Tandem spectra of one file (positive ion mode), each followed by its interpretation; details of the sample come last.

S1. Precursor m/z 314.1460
* 83.0601 (11) (C4H7N2+)
* 86.0081 (4)
* 95.0603 (7) (C5H7N2+)
* 98.0684 (4)
* 110.0710 (100) (C5H8N3+)
* 120.1270 (4)
* 156.0765 (89) (C6H10N3O2+)
* 225.0994 (6)
* 243.1094 (6)
Which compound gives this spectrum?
C12H20N5O5+; most likely C12H19N5O5 as [M+H]+. No structure assigned. Estimated probability 0.73. Retention 0.7 min.
Structure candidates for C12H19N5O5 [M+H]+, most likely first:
  0.07 CC(N)C(=O)NC(CO)C(=O)NC(Cc1cnc[nH]1)C(=O)O
  0.06 CC(NC(=O)C(N)CO)C(=O)NC(Cc1cnc[nH]1)C(=O)O
  0.04 CC(O)C(N)C(=O)NCC(=O)NC(Cc1cnc[nH]1)C(=O)O
  0.04 CC(O)C(NC(=O)CN)C(=O)NC(Cc1cnc[nH]1)C(=O)O
  0.03 NCC(=O)NC(CCO)C(=O)NC(Cc1cnc[nH]1)C(=O)O (in silico)
  0.76 other

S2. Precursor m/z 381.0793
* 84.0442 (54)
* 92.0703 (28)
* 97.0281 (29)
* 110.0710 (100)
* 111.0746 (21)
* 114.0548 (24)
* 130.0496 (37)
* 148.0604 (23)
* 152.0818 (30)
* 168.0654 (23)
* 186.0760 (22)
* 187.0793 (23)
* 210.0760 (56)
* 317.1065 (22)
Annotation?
By mass alone: 168.0654 C8H10NO3+, 152.0818 C7H10N3O+, 148.0604 C5H10NO4+, 130.0496 C5H8NO3+, 114.0548 C5H8NO2+, 110.0710 C5H8N3+, 97.0281 C5H5O2+, 92.0703 C3H10NO2+, 84.0442 C4H6NO+. Retention 0.8 min.

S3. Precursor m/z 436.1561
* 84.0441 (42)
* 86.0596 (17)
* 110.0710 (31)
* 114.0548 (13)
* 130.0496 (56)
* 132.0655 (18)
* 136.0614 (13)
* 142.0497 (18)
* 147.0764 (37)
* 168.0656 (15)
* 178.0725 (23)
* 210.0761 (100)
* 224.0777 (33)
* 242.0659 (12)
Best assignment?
By mass alone: 168.0656 C8H10NO3+, 147.0764 C5H11N2O3+, 142.0497 C6H8NO3+, 136.0614 C5H6N5+, 132.0655 C5H10NO3+, 130.0496 C5H8NO3+, 114.0548 C5H8NO2+, 110.0710 C5H8N3+, 86.0596 C4H8NO+, 84.0441 C4H6NO+. Retention 1.1 min.

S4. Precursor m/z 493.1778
* 84.0440 (61) (C4H6NO+)
* 102.0545 (46) (C4H8NO2+)
* 110.0709 (17) (C5H8N3+)
* 128.0701 (31) (C6H10NO2+)
* 130.0494 (36) (C5H8NO3+)
* 136.0613 (23)
* 144.0650 (29) (C6H10NO3+)
* 148.0600 (26) (C5H10NO4+)
* 189.0867 (35) (C7H13N2O4+)
* 199.0708 (77) (C8H11N2O4+)
* 217.0822 (19) (C8H13N2O5+)
* 241.0818 (51) (C10H13N2O5+)
* 259.0923 (100) (C10H15N2O6+)
* 328.1139 (36) (C13H18N3O7+)
What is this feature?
Best ion formula, uncertain: C18H29N4O12+. Estimated probability 0.63. Retention 1.1 min.

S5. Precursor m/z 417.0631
* 74.0055 (10) (C2H4NS+)
* 120.0110 (4) (C3H6NO2S+)
* 120.9950 (9) (C3H5O3S+)
* 164.0374 (5) (C5H10NO3S+)
* 192.0322 (6) (C6H10NO4S+)
* 208.0272 (100) (C6H10NO5S+)
* 210.0431 (19) (C6H12NO5S+)
* 220.0097 (7) (C7H10NO3S2+)
Identity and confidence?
Best ion formula, uncertain: C12H21N2O10S2+. Estimated probability 0.66. Retention 1.2 min.
Structure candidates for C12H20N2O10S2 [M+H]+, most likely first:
  0.29 O=C(NC(CSSCC(NC(=O)C(O)CO)C(=O)O)C(=O)O)C(O)CO
  0.03 NC(CSSCC(C(=O)O)N(C(=O)C(O)CO)C(=O)C(O)CO)C(=O)O
  0.68 other

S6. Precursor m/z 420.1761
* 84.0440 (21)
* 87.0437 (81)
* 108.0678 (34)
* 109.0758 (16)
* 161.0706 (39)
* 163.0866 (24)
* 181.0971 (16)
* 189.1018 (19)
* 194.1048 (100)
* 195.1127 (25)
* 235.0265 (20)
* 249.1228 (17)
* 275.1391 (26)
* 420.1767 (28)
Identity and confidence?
Ranked ion formulas (unconfirmed): C20H26N3O7+ 0.63. If right, neutral C20H25N3O7, [M+H]+. Assuming C20H26N3O7+: assigned ions: 275.1391 C15H19N2O3+, 249.1228 C13H17N2O3+, 195.1127 C10H15N2O2+, 189.1018 C11H13N2O+, 181.0971 C9H13N2O2+, 163.0866 C9H11N2O+, 161.0706 C9H9N2O+, 109.0758 C6H9N2+, 87.0437 C4H7O2+, 84.0440 C4H6NO+. Retention 1.3 min.

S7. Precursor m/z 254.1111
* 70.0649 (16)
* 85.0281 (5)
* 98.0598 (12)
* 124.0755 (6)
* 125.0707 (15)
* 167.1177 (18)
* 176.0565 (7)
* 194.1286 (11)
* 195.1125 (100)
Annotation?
Ion formula C9H17N3NaO4+; adduct and structure open. This ion alone may not settle the call. Some main peaks are unassigned, so the spectrum may be mixed. Retention 1.3 min.

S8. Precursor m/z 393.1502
* 84.0439 (14) (C4H6NO+)
* 98.0598 (8) (C5H8NO+)
* 104.0700 (12) (C4H10NO2+)
* 130.0491 (9) (C5H8NO3+)
* 130.0862 (8) (C6H12NO2+)
* 136.0757 (13) (C8H10NO+)
* 142.0860 (7) (C7H12NO2+)
* 162.0217 (11)
* 164.0704 (28) (C9H10NO2+)
* 170.0811 (36) (C8H12NO3+)
* 184.0602 (9) (C8H10NO4+)
* 210.0761 (100) (C10H12NO4+)
* 216.0868 (17) (C9H14NO5+)
* 313.1404 (14)
Identity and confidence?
Best ion formula, uncertain: C15H25N2O10+. Estimated probability 0.81. Retention 1.3 min.

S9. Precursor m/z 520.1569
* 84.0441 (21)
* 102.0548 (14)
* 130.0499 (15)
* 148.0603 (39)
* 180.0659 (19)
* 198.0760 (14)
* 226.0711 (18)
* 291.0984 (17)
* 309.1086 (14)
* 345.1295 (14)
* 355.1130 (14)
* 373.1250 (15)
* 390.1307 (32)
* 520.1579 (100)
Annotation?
By mass alone: 148.0603 C5H10NO4+, 130.0499 C5H8NO3+, 102.0548 C4H8NO2+, 84.0441 C4H6NO+. Retention 1.4 min.

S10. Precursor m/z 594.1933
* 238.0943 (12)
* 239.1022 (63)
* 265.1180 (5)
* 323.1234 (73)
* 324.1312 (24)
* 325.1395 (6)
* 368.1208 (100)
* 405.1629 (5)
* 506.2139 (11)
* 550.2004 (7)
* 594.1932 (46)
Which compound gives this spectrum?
Ranked ion formulas (unconfirmed): C26H32N3O13+ 0.12. Retention 1.4 min.

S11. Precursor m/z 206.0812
* 68.0491 (10) (C4H6N+)
* 80.0491 (7) (C5H6N+)
* 84.0439 (7) (C4H6NO+)
* 96.0440 (5) (C5H6NO+)
* 108.0440 (14) (C6H6NO+ (C5H6O2 lost))
* 114.0545 (8) (C5H8NO2+ (C6H4O lost))
* 132.0804 (6) (C9H10N+ (C2H2O3 lost))
* 136.0391 (9) (C7H6NO2+ (C4H6O lost))
* 142.0497 (6) (C6H8NO3+ (C5H4 lost))
* 154.0496 (5) (C7H8NO3+ (C4H4 lost))
* 160.0755 (8) (C10H10NO+ (CH2O2 lost))
* 182.0445 (29)
* 188.0703 (8) (C11H10NO2+ (H2O lost))
* 206.0811 (100) (C11H12NO3+ precursor)
Which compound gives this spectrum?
Ion formula C11H12NO3+; adduct and structure open. Estimated probability 0.98. Retention 1.5 min.

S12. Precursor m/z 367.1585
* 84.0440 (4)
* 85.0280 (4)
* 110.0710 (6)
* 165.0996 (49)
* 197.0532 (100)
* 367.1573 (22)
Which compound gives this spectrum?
By mass alone: 110.0710 C5H8N3+. Ranked ion formulas (unconfirmed): C14H24N4NaO6+ 0.09. Retention 1.5 min.

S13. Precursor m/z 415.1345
* 70.0650 (4) (C4H8N+)
* 82.0649 (5) (C5H8N+)
* 84.0442 (38) (C4H6NO+)
* 85.0282 (4) (C4H5O2+)
* 110.0599 (9) (C6H8NO+)
* 128.0704 (16) (C6H10NO2+)
* 156.0653 (38) (C7H10NO3+)
* 174.0760 (100) (C7H12NO4+)
* 222.0758 (7) (C11H12NO4+)
* 268.0814 (10) (C12H14NO6+)
* 415.1334 (5) (C17H23N2O10+ precursor)
Which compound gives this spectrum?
Best ion formula, uncertain: C17H23N2O10+. Estimated probability 0.51. Retention 1.6 min.

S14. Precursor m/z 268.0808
* 55.0177 (100) (C3H3O+)
* 70.0648 (25) (C4H8N+)
* 85.0281 (55) (C4H5O2+)
* 110.0598 (35) (C6H8NO+)
* 120.0441 (26) (C7H6NO+)
* 120.0805 (26) (C8H10N+)
* 136.0617 (96)
* 138.0549 (59) (C7H8NO2+)
* 148.0754 (39) (C9H10NO+)
* 150.0546 (33) (C8H8NO2+)
* 176.0711 (25) (C10H10NO2+ (C2H4O4 lost))
* 194.0808 (16) (C10H12NO3+ (C2H2O3 lost))
* 196.0605 (39) (C9H10NO4+ (C3H4O2 lost))
* 268.0816 (16) (C12H14NO6+ precursor)
What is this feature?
Best ion formula, uncertain: C12H14NO6+. Estimated probability 0.65. Retention 1.6 min.

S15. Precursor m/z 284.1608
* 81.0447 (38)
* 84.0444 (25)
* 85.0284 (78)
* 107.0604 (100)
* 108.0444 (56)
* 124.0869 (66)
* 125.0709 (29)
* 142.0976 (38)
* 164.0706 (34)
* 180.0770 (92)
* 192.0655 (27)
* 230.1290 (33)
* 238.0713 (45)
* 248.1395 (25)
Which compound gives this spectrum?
Mass differences fit 2 H2O to 248.1395, 3 H2O to 230.1290. Ranked ion formulas (unconfirmed): C13H22N3O4+ 0.90. If right, neutral C13H21N3O4, [M+H]+. Assuming C13H22N3O4+: fragment formulas: 248.1395 C13H18N3O2+, 230.1290 C13H16N3O+, 192.0655 C10H10NO3+, 180.0770 C8H10N3O2+, 164.0706 C9H10NO2+, 142.0976 C6H12N3O+, 125.0709 C6H9N2O+, 124.0869 C6H10N3+, 108.0444 C6H6NO+, 107.0604 C6H7N2+, 85.0284 C4H5O2+, 84.0444 C4H6NO+, 81.0447 C4H5N2+. Retention 1.6 min.

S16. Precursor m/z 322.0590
* 70.0654 (26) (C4H8N+)
* 76.0217 (28) (C2H6NS+)
* 85.0286 (22) (C4H5O2+)
* 113.0239 (82) (C5H5O3+)
* 122.0276 (100) (C3H8NO2S+)
* 130.0504 (28) (C5H8NO3+)
* 146.0280 (42)
* 154.0328 (27) (C7H8NOS+)
* 155.0169 (59) (C7H7O2S+)
* 164.0385 (32)
* 174.0229 (15)
* 188.0387 (20)
* 198.0230 (27)
* 216.0344 (70)
Identity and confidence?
Best ion formula, uncertain: C11H16NO8S+. Estimated probability 0.60. Retention 1.6 min.

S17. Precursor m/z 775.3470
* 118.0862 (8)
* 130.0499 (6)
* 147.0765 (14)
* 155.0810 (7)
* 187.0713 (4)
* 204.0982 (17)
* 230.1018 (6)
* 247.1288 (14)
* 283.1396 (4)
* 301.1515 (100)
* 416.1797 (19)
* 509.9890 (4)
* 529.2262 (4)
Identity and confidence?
By mass alone: 155.0810 C7H11N2O2+, 147.0765 C5H11N2O3+, 130.0499 C5H8NO3+, 118.0862 C5H12NO2+. Retention 1.7 min.

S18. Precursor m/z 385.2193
* 70.0653 (100) (C4H8N+)
* 85.0287 (21) (C4H5O2+)
* 86.0603 (32) (C4H8NO+)
* 112.0875 (34) (C5H10N3+)
* 114.0556 (29) (C5H8NO2+)
* 115.0872 (43) (C5H11N2O+)
* 116.0711 (64) (C5H10NO2+)
* 191.0826 (36)
* 237.0891 (17) (C14H11N3O+•)
* 255.0987 (19)
* 255.1473 (20) (C14H17N5+•)
* 270.1583 (31) (C14H18N6+•)
* 288.1700 (19)
* 385.2227 (30) (C16H29N6O5+ precursor)
What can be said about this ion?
Best ion formula, uncertain: C16H29N6O5+. A better scan would help confirm this. Estimated probability 0.65. Retention 1.7 min.
Structure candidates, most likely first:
  0.28 PyroGlu-Val-Arg, CC(C)C(NC(=O)C1CCC(=O)N1)C(=O)NC(CCCN=C(N)N)C(=O)O as [M+H]+
  0.08 glutamylvalylarginine, CC(C)C(NC(=O)C(N)CCC(=O)O)C(=O)NC(CCCN=C(N)N)C(=O)O as [M+H-H2O]+
  0.64 other

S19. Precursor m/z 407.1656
* 72.0803 (65) (C4H10N+)
* 84.0439 (22) (C4H6NO+)
* 118.0859 (37) (C5H12NO2+)
* 130.0495 (20) (C5H8NO3+)
* 142.0496 (13) (C6H8NO3+)
* 164.0703 (22) (C9H10NO2+)
* 184.0603 (30) (C8H10NO4+)
* 184.0968 (75) (C9H14NO3+)
* 202.0708 (15) (C8H12NO5+)
* 208.0600 (11) (C10H10NO4+)
* 210.0762 (100) (C10H12NO4+)
* 230.1026 (42) (C10H16NO5+)
* 244.0821 (16) (C10H14NO6+)
* 327.1563 (16)
What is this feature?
C16H27N2O10+; most likely C16H26N2O10 as [M+H]+. No structure assigned. Estimated probability 0.86. Retention 1.9 min.

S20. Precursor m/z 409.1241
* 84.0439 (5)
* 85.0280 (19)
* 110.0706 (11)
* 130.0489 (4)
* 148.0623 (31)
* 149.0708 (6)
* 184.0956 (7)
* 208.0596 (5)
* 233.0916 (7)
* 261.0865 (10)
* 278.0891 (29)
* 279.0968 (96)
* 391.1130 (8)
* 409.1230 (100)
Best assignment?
By mass alone: 110.0706 C5H8N3+, 85.0280 C4H5O2+, 84.0439 C4H6NO+. Retention 1.9 min.

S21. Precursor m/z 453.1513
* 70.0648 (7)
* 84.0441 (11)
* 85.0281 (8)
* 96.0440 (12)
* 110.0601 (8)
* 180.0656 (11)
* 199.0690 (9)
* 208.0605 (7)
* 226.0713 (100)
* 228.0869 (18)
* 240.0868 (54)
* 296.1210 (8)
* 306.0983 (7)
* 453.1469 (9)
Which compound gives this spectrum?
By mass alone: 110.0601 C6H8NO+, 96.0440 C5H6NO+, 85.0281 C4H5O2+, 84.0441 C4H6NO+, 70.0648 C4H8N+. Retention 1.9 min.

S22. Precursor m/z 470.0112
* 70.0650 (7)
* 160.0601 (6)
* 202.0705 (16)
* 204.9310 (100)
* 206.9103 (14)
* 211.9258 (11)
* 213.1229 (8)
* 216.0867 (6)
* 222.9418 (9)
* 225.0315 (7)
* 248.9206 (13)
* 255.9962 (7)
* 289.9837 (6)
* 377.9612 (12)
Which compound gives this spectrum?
By mass alone: 160.0601 C6H10NO4+, 70.0650 C4H8N+. Retention 2.0 min.

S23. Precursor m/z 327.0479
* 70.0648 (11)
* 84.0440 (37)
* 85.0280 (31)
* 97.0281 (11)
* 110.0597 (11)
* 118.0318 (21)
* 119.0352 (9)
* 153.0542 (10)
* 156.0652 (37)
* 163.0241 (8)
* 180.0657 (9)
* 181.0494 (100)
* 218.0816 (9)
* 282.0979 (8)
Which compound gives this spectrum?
By mass alone: 156.0652 C7H10NO3+, 153.0542 C8H9O3+, 110.0597 C6H8NO+, 97.0281 C5H5O2+, 85.0280 C4H5O2+, 84.0440 C4H6NO+, 70.0648 C4H8N+. Retention 2.0 min.

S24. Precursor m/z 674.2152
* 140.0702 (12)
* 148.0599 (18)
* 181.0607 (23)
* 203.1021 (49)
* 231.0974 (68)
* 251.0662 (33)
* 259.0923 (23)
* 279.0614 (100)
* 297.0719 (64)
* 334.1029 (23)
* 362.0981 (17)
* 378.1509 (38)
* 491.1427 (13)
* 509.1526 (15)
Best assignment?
By mass alone: 140.0702 C7H10NO2+. Retention 2.0 min.

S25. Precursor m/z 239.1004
* 70.0649 (16) (C4H8N+)
* 85.0283 (9) (C4H5O2+)
* 89.0595 (13) (C4H9O2+)
* 94.0284 (10) (C5H4NO+)
* 96.0442 (21) (C5H6NO+)
* 98.0211 (49) (C2H5NNaO2+)
* 110.0600 (12) (C6H8NO+)
* 112.0370 (13) (C3H7NNaO2+)
* 118.0319 (9)
* 122.0600 (32) (C7H8NO+)
* 149.0696 (7)
* 165.1021 (9) (C9H13N2O+ (H3NaO3 lost))
* 168.0634 (46) (C6H11NNaO3+ (C3H5NO lost))
* 239.1010 (100) (C9H16N2NaO4+ precursor)
What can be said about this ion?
Best ion formula, uncertain: C9H16N2NaO4+. This ion alone may not settle the call. Estimated probability 0.53. Retention 2.2 min.

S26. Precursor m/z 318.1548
* 72.0804 (87) (C4H10N+)
* 82.0647 (37) (C5H8N+)
* 84.0440 (46) (C4H6NO+)
* 85.0280 (45) (C4H5O2+)
* 102.0547 (12) (C4H8NO2+)
* 126.0545 (44) (C6H8NO2+)
* 128.0702 (16) (C6H10NO2+)
* 130.0497 (15) (C5H8NO3+)
* 154.0494 (62) (C7H8NO3+)
* 172.0602 (97) (C7H10NO4+)
* 182.0445 (100)
* 200.0550 (25) (C8H10NO5+)
* 218.0657 (87) (C8H12NO6+)
* 272.1491 (8) (C13H22NO5+ (CH2O2 lost))
Which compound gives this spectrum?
C14H24NO7+; most likely C14H23NO7 as [M+H]+. No structure assigned. Estimated probability 0.91. Retention 2.2 min.

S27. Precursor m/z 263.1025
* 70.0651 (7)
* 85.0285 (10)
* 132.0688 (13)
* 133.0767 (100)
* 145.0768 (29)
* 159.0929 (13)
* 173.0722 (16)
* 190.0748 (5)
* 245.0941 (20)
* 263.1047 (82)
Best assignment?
By mass alone: 85.0285 C4H5O2+, 70.0651 C4H8N+. Retention 2.2 min.

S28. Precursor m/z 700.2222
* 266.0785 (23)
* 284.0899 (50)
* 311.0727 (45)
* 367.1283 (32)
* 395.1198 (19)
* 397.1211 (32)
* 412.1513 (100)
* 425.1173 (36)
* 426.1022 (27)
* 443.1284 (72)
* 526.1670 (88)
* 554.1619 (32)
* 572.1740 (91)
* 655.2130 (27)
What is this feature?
Mass differences fit C6H10O4 to 554.1619. Retention 2.2 min.

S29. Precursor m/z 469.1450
* 84.0440 (13) (C4H6NO+)
* 85.0282 (9) (C4H5O2+)
* 96.0439 (9) (C5H6NO+)
* 130.0495 (10) (C5H8NO3+)
* 136.0390 (14) (C7H6NO2+)
* 154.0496 (21) (C7H8NO3+)
* 180.0653 (12) (C9H10NO3+)
* 182.0446 (89) (C8H8NO4+)
* 200.0549 (84) (C8H10NO5+)
* 226.0708 (100) (C10H12NO5+)
* 276.0856 (10) (C14H14NO5+)
* 294.0973 (11) (C14H16NO6+)
* 322.0929 (10)
* 379.1511 (9)
What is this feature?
C20H25N2O11+; most likely C20H24N2O11 as [M+H]+. No structure assigned. Estimated probability 0.79. Retention 2.3 min.

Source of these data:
Organism or sample type: Amycolatopsis japonicum
MS platform: Orbitrap ID-X
Preparation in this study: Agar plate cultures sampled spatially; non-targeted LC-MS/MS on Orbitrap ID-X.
Setting: agar plate
Study: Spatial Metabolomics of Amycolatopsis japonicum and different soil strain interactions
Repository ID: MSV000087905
